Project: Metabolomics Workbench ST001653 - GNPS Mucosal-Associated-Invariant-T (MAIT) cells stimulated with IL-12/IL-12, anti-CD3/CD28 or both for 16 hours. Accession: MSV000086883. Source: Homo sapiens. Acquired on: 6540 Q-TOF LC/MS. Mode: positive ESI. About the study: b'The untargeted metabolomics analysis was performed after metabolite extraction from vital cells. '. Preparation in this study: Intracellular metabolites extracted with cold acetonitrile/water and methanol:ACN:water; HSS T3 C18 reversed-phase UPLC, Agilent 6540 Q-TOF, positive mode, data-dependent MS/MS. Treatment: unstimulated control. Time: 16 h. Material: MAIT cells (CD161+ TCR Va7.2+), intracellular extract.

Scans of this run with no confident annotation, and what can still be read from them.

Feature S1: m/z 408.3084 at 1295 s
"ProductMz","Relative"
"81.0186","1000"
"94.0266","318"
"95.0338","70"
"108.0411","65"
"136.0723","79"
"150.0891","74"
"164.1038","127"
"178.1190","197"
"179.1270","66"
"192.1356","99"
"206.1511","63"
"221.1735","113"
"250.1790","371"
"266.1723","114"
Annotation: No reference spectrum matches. Ranked ion formulas (unconfirmed): C24H42NO4+ 0.41.

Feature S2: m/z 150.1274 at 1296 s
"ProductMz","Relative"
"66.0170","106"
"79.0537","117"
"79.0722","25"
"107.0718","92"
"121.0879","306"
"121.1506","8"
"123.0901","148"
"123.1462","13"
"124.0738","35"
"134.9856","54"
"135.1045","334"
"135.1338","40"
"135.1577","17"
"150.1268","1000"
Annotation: Composition C10H16N+; not identified further. A better scan would help confirm this. Confidence 0.98.
Peak assignments: 79.0537 C6H7+ (C4H9N lost) | 107.0718 C7H9N+• | 121.0879 C8H11N+• | 135.1045 C9H13N+• | 150.1268 C10H16N+ precursor

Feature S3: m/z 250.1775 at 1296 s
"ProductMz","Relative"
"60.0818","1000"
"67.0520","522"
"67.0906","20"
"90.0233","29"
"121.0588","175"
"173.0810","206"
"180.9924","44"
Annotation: Composition C13H25NNaO2+; not identified further. This ion alone may not settle the call.

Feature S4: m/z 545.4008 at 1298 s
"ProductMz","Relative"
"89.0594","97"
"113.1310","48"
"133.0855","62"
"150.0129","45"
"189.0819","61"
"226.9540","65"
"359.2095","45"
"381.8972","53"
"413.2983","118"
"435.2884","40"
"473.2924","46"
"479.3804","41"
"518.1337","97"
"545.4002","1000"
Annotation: Best ion formula, uncertain: C28H58NaO8+. This ion alone may not settle the call.

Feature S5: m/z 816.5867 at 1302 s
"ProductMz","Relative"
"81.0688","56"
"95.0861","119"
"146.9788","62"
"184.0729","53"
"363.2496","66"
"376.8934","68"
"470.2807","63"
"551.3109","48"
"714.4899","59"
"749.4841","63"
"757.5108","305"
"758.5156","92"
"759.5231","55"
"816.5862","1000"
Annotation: Best ion formula, uncertain: C46H84NNaO7P+. Likely class: Glycerophospholipids. Confidence 0.57.
Peak assignments: 81.0688 C6H9+ | 95.0861 C7H11+ | 363.2496 C20H36NaO4+ | 470.2807 C26H42NNaO3P+ | 757.5108 C43H75NaO7P+ (C3H9N lost) | 816.5862 C46H84NNaO7P+ precursor

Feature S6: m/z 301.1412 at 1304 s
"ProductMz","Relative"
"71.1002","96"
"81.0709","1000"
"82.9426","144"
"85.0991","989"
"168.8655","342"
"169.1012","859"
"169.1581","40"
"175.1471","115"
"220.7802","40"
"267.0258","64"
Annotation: Best ion formula, uncertain: C16H22NaO4+. A better scan would help confirm this.

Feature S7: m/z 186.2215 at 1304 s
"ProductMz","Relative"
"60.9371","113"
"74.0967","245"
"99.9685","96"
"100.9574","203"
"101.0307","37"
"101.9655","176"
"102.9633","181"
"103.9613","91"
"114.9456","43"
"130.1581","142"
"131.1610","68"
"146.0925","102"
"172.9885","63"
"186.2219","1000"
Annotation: Composition C12H28N+; not identified further. A better scan would help confirm this.

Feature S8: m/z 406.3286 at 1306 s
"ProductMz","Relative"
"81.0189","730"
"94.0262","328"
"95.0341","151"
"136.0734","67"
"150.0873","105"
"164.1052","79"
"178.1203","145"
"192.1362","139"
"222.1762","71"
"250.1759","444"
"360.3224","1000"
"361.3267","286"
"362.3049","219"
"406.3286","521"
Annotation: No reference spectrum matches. Ranked ion formulas (unconfirmed): C20H44N3O5+ 0.16. Losses from the precursor: CH2O2 to 360.3224.

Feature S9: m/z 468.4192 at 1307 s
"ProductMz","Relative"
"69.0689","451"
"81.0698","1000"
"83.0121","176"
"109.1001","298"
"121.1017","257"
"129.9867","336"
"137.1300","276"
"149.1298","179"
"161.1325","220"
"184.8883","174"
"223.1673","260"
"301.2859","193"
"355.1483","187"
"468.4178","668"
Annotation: Best ion formula, uncertain: C32H54NO+.

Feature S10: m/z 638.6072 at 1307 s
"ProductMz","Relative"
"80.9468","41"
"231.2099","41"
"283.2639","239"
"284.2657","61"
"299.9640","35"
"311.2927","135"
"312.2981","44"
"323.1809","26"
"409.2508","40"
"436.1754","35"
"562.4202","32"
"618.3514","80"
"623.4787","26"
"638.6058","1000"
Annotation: Best ion formula, uncertain: C40H80NO4+.

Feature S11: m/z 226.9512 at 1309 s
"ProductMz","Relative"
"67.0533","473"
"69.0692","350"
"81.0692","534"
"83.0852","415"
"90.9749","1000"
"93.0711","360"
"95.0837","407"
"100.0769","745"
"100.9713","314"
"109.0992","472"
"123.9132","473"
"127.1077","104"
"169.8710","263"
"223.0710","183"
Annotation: Probably not a sample metabolite as such: salt cluster ion, C3HO4F3Na3+. A better scan would help confirm this. Confidence 0.95.

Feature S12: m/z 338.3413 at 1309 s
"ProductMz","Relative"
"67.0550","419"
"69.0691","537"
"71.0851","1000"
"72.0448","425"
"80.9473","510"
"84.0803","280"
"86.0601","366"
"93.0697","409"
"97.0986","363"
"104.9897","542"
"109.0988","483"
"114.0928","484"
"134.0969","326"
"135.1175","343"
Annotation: Tentatively amylamine-C17:1, CCCCCCC=CCCCCCCCCC(=O)NCCCCC or a related isomer (C22H43NO, [M+H]+). Confidence 0.57.
Ranked candidates for C22H43NO [M+H]+: N-pentylheptadec-9-enamide, CCCCCCCC=CCCCCCCCC(=O)NCCCCC, p=9% | amylamine-C17:1, CCCCCCC=CCCCCCCCCC(=O)NCCCCC, p=4% | not listed, p=87%
Peak assignments: 67.0550 C5H7+ | 69.0691 C5H9+ | 71.0851 C5H11+ | 72.0448 C3H6NO+ | 84.0803 C5H10N+ | 86.0601 C4H8NO+ | 93.0697 C7H9+ | 135.1175 C10H15+

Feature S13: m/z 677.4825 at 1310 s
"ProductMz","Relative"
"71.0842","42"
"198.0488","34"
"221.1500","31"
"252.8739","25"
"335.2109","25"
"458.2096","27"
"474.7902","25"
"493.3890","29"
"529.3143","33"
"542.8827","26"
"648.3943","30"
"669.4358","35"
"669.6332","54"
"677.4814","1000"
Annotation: Best ion formula, uncertain: C34H70NaO11+. This ion alone may not settle the call.

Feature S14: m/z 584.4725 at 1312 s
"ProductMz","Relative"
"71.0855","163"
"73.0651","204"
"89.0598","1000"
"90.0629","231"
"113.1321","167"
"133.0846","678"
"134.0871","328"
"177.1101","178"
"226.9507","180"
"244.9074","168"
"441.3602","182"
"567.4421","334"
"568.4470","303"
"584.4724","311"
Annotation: Ion C30H66NO9+, likely [M+NH4]+ of C30H62O9; structure open.

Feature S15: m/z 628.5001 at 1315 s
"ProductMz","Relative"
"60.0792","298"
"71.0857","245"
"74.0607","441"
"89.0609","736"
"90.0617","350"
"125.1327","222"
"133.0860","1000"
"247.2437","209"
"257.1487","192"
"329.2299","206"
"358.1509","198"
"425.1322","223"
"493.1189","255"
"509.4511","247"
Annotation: Best ion formula, uncertain: C32H70NO10+.

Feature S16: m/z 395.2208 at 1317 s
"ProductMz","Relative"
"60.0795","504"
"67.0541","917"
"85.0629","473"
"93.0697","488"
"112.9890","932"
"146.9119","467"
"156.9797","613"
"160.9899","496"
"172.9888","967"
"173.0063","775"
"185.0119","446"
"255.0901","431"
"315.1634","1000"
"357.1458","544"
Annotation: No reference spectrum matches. Formula: undetermined. Fragments with one fitting formula: 93.0697 C7H9+, 67.0541 C5H7+.

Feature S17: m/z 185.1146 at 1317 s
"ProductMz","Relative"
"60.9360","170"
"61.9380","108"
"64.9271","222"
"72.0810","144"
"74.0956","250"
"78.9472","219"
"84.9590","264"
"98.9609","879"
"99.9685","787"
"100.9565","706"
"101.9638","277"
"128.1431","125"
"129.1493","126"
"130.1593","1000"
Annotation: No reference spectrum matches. Formula: undetermined. Fragments with one fitting formula: 74.0956 C4H12N+.

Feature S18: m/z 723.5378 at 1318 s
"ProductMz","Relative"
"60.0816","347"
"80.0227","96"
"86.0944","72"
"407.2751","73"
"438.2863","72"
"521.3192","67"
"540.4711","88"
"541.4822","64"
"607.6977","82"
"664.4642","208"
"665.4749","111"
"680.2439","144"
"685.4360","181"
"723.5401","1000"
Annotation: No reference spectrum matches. Formula: undetermined. Losses from the precursor: C3H9N to 664.4642. Fragments with one fitting formula: 60.0816 C3H10N+.

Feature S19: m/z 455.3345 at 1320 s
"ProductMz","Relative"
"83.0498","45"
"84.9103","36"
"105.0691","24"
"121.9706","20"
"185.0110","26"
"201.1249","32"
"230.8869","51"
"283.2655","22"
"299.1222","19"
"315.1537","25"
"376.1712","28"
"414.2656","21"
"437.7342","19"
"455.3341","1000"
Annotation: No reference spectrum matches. Formula: undetermined. Fragments with one fitting formula: 105.0691 C8H9+, 83.0498 C5H7O+.

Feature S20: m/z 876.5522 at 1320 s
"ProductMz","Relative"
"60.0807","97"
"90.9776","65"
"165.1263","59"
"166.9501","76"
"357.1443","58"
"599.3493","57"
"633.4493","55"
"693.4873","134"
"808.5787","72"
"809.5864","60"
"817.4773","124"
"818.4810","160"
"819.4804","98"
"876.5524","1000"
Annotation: A weak lead: PC 42:10, C50H80NO8P, [M+Na]+. A better scan would help confirm this. Confidence 0.64.
Peak assignments: 60.0807 C3H10N+ | 165.1263 C11H17O+ | 166.9501 C4HNaO4P+ | 817.4773 C47H71NaO8P+ (C3H9N lost) | 818.4810 C47H72NaO8P+• | 819.4804 C46H71NNaO8P+• | 876.5524 C50H80NNaO8P+ precursor

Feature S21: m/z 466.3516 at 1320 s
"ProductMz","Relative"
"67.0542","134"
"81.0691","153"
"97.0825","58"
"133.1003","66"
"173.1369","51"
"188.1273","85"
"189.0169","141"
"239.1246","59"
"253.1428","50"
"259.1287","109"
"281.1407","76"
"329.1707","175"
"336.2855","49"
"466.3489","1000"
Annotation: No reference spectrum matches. Formula: undetermined. Fragments with one fitting formula: 133.1003 C10H13+, 81.0691 C6H9+, 67.0542 C5H7+.

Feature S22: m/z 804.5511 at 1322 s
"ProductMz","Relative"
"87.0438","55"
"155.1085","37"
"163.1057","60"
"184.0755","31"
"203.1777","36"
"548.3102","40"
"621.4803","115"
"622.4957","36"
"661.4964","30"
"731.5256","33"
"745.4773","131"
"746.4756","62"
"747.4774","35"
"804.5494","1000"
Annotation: A weak lead: PC 36:4, C44H80NO8P, [M+Na]+. Confidence 0.62.
Peak assignments: 87.0438 C4H7O2+ | 184.0755 C12H10NO+ | 548.3102 C28H48NNaO6P+ | 661.4964 C40H70O5P+ | 745.4773 C41H71NaO8P+ (C3H9N lost) | 746.4756 C40H70NNaO8P+ (C4H10 lost) | 747.4774 C40H71NNaO8P+• | 804.5494 C44H80NNaO8P+ precursor

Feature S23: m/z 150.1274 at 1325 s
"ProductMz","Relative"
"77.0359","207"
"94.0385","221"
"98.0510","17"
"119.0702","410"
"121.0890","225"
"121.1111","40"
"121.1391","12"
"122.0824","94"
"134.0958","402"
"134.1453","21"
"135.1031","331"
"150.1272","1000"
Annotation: Composition C10H16N+; not identified further. Confidence 0.95.
Peak assignments: 121.0890 C8H11N+• | 134.0958 C9H12N+ (CH4 lost) | 135.1031 C9H13N+• | 150.1272 C10H16N+ precursor

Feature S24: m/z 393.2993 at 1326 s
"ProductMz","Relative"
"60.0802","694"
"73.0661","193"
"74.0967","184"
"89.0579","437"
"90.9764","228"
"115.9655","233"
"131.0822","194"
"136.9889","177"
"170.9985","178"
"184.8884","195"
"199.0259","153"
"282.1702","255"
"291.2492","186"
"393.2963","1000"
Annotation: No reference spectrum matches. Formula: undetermined. Fragments with one fitting formula: 74.0967 C4H12N+, 60.0802 C3H10N+.

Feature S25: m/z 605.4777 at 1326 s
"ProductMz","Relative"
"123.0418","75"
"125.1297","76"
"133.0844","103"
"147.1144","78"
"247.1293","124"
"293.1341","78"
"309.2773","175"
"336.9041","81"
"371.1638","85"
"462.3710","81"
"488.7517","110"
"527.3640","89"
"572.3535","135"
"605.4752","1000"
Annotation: Best ion formula, uncertain: C37H65O6+.

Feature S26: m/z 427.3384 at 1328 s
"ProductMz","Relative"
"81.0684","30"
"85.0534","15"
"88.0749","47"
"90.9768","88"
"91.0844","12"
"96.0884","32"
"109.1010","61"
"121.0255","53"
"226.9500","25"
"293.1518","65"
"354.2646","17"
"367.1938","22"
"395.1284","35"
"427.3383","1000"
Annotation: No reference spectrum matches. Formula: undetermined. Fragments with one fitting formula: 109.1010 C8H13+, 88.0749 C4H10NO+.

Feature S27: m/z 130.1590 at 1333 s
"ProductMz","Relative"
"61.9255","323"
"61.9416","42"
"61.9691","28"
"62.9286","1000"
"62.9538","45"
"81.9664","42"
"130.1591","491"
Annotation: Composition C8H20N+; not identified further. Much of the strong signal is not assigned to this ion.

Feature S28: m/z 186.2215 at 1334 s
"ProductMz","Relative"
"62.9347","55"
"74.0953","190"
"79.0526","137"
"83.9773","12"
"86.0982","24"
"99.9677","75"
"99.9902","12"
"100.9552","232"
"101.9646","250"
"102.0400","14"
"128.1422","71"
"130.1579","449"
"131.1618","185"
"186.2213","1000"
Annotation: Composition C12H28N+; not identified further. A better scan would help confirm this.

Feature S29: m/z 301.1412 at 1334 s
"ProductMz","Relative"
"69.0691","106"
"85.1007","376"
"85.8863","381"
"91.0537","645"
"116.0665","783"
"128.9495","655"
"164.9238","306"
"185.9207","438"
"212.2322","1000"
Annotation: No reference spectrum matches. Formula: undetermined. Fragments with one fitting formula: 91.0537 C7H7+, 85.1007 C6H13+, 69.0691 C5H9+. Often a marker: 91.0537 (benzyl or tropylium); isomers are possible.
